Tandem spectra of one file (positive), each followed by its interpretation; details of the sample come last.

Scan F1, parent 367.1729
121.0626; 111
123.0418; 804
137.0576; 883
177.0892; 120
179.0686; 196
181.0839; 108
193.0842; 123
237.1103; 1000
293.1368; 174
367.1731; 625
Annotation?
Ion C17H28NaO7+, likely [M+Na]+ of C17H28O7; structure open. Confidence 0.84. Observed at 14.0 min.
Fragment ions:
121.0626 = C6H10NaO+
123.0418 = C5H8NaO2+
137.0576 = C6H10NaO2+
177.0892 = C9H14NaO2+ (C8H14O5 lost)
179.0686 = C8H12NaO3+ (C9H16O4 lost)
181.0839 = C8H14NaO3+ (C9H14O4 lost)
193.0842 = C9H14NaO3+ (C8H14O4 lost)
237.1103 = C11H18NaO4+ (C6H10O3 lost)
293.1368 = C14H22NaO5+ (C3H6O2 lost)
367.1731 = C17H28NaO7+ (precursor)

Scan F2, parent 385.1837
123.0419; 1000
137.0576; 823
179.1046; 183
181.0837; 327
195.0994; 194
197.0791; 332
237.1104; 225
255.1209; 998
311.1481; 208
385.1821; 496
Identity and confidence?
Tentative composition C17H30NaO8+. Confidence 0.60. Observed at 14.0 min.
Fragment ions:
123.0419 = C5H8NaO2+
137.0576 = C6H10NaO2+
179.1046 = C9H16NaO2+
181.0837 = C8H14NaO3+
195.0994 = C9H16NaO3+ (C8H14O5 lost)
197.0791 = C8H14NaO4+ (C9H16O4 lost)
237.1104 = C11H18NaO4+ (C6H12O4 lost)
255.1209 = C11H20NaO5+ (C6H10O3 lost)
385.1821 = C17H30NaO8+ (precursor)

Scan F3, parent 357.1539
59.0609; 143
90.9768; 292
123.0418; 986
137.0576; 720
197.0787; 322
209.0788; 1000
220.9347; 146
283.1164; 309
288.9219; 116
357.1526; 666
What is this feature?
Ion C15H26NaO8+, likely [M+Na]+ of C15H26O8; structure open. Confidence 0.82. Observed at 14.0 min.
Fragment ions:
123.0418 = C5H8NaO2+
137.0576 = C6H10NaO2+
197.0787 = C8H14NaO4+ (C7H12O4 lost)
209.0788 = C9H14NaO4+ (C6H12O4 lost)
283.1164 = C12H20NaO6+ (C3H6O2 lost)
357.1526 = C15H26NaO8+ (precursor)

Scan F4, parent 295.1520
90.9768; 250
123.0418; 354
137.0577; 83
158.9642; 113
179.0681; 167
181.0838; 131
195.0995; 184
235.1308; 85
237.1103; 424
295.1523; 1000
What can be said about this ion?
Tentative composition C14H24NaO5+. Confidence 0.58. Observed at 14.0 min.
Fragment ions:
123.0418 = C5H8NaO2+ (C9H16O3 lost)
137.0577 = C6H10NaO2+ (C8H14O3 lost)
179.0681 = C8H12NaO3+ (C6H12O2 lost)
181.0838 = C8H14NaO3+ (C6H10O2 lost)
195.0995 = C9H16NaO3+ (C5H8O2 lost)
235.1308 = C12H20NaO3+ (C2H4O2 lost)
237.1103 = C11H18NaO4+ (C3H6O lost)
295.1523 = C14H24NaO5+ (precursor)

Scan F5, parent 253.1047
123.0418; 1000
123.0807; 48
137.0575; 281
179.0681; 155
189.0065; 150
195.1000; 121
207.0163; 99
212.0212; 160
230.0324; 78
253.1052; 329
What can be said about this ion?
Ion C11H18NaO5+, likely [M+Na]+ of C11H18O5; structure open. Confidence 0.81. Observed at 14.1 min.
Fragment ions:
123.0418 = C5H8NaO2+ (C6H10O3 lost)
137.0575 = C6H10NaO2+ (C5H8O3 lost)
179.0681 = C8H12NaO3+ (C3H6O2 lost)
195.1000 = C9H16NaO3+ (C2H2O2 lost)
253.1052 = C11H18NaO5+ (precursor)

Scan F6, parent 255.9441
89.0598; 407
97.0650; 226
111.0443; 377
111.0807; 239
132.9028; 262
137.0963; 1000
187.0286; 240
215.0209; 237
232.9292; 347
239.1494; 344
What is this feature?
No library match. No formula scored well. Observed at 14.1 min.

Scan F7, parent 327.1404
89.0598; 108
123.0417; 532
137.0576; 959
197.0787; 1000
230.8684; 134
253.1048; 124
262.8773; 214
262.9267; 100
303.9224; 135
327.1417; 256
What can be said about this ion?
Ion C14H24NaO7+, likely [M+Na]+ of C14H24O7; structure open. Confidence 0.82. Observed at 14.1 min.
Fragment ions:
89.0598 = C4H9O2+
123.0417 = C5H8NaO2+
137.0576 = C6H10NaO2+ (C8H14O5 lost)
197.0787 = C8H14NaO4+ (C6H10O3 lost)
253.1048 = C11H18NaO5+ (C3H6O2 lost)
327.1417 = C14H24NaO7+ (precursor)

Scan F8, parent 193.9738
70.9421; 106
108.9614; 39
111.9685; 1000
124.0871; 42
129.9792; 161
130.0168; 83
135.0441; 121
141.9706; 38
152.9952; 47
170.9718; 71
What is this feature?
Reads as inorganic or metal-containing ion. A better scan would help confirm this. Confidence 0.78. Observed at 14.2 min.

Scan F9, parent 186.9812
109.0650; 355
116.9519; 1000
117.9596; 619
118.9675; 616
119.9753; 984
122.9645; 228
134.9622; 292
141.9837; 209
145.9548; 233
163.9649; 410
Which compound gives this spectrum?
Reads as inorganic or metal-containing ion. Confidence 0.80. Observed at 14.3 min.

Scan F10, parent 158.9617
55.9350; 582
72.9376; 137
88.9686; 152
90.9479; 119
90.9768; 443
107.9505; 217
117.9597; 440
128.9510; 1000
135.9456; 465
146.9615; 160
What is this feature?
Reads as inorganic or metal-containing ion. Confidence 0.80. Observed at 15.0 min.

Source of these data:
Source: Mus musculus
Mass spectrometer: Q Exactive
Preparation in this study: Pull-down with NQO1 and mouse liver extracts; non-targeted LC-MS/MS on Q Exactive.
Sample: material: liver extract
Project: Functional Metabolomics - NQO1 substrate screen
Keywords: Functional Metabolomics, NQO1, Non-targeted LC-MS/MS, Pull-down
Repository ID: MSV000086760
